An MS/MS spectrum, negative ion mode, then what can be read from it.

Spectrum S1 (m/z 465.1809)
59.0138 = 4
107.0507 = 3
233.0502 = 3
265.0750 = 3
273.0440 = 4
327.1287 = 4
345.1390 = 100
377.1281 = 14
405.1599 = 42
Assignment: Precursor loses C2H4O2 to 405.1599. Candidate ion formulas, none certain: C21H29N4O6S- 0.53. The first would be C21H30N4O6S as [M-H]-. Assuming C21H29N4O6S-: peaks explained: 405.1599 C19H25N4O4S-, 377.1281 C17H21N4O4S-. CE 27.5.

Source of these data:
Source given for the study: Alsophila spinulosa
Mass spectrometer: Q Exactive
Dataset: Reference metabolome of Alsophila spinulosa, several tissues, redundant spectra removed
